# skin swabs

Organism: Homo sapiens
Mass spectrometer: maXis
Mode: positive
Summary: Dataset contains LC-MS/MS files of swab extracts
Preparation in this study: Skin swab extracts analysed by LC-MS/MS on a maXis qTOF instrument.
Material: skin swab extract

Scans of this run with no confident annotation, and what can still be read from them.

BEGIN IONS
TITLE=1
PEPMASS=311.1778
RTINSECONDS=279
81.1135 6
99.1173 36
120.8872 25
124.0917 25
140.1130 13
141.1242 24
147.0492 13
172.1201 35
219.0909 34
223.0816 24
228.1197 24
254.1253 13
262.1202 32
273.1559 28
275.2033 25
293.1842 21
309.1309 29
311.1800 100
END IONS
Losses from the precursor: HCl to 275.2033. Low-mass fragments fit 99.1173 C7H15+. No confident formula. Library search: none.

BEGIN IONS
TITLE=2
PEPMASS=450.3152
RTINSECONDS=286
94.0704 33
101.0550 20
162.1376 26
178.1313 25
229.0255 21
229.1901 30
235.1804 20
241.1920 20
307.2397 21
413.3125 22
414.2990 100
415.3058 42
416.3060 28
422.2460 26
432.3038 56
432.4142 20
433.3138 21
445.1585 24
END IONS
Composition C26H44NO5+; not identified further. A better scan would help confirm this. Much of the strong signal is not assigned to this ion.

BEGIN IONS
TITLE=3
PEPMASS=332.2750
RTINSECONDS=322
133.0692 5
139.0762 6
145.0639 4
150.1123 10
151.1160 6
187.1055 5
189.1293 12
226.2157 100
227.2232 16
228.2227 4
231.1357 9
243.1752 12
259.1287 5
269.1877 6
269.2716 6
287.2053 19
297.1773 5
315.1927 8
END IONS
[M+H]+ of C18H37NO4; a weak lead is N-[2-[2-(2-hydroxyethoxy)ethoxy]ethyl]dodecanamide, CCCCCCCCCCCC(=O)NCCOCCOCCO or something close to it. A better scan would help confirm this.
Possible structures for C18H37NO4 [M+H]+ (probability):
- N-[2-[2-(2-hydroxyethoxy)ethoxy]ethyl]dodecanamide, CCCCCCCCCCCC(=O)NCCOCCOCCO 60%
- not listed 40%
Assigned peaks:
- 226.2157 C14H28NO+ (loss of C4H10O3)
- 150.1123 C6H16NO3+ (loss of C12H22O)
- 139.0762 C8H11O2+ (loss of C10H27NO2)

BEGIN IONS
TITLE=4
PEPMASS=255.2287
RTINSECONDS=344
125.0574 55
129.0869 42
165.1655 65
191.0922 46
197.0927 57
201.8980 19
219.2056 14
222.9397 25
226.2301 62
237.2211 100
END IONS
Losses from the precursor: 2 H2O to 219.2056. Tentative formulas, best first: C16H31O2+, score 0.64. Assuming C16H31O2+: assigned ions: 237.2211 C16H29O+, 165.1655 C12H21+. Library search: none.

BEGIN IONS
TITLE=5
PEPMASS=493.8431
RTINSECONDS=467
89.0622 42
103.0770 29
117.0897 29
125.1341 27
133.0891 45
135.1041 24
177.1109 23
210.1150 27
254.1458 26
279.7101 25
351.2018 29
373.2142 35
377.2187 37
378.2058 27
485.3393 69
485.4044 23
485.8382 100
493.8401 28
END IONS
Low-mass fragments fit 125.1341 C9H17+, 103.0770 C5H11O2+. No confident formula. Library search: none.

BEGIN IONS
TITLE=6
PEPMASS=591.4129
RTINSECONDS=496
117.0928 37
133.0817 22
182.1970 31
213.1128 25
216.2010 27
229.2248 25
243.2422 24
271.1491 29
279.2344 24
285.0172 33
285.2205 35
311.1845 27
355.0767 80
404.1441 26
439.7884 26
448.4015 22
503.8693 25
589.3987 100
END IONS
Low-mass fragments fit 117.0928 C6H13O2+. No confident formula. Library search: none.

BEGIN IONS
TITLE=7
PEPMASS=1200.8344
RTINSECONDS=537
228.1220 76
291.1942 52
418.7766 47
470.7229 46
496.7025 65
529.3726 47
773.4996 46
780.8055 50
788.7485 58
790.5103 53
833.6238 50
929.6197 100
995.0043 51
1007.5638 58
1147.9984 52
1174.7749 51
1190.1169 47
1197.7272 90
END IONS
Tentative composition C62H110N11O12+.

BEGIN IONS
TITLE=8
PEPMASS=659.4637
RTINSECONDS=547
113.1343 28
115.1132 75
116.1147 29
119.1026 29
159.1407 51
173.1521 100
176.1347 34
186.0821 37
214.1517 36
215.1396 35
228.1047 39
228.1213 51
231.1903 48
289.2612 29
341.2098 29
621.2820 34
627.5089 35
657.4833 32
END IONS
Low-mass fragments fit 115.1132 C7H15O+. No confident formula. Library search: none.

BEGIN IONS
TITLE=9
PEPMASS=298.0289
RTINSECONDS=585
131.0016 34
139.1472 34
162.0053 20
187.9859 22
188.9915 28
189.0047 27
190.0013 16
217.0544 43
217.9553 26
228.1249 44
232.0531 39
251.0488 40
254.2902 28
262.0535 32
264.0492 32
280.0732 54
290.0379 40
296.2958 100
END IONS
Losses from the precursor: HCl to 262.0535. No confident formula. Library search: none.
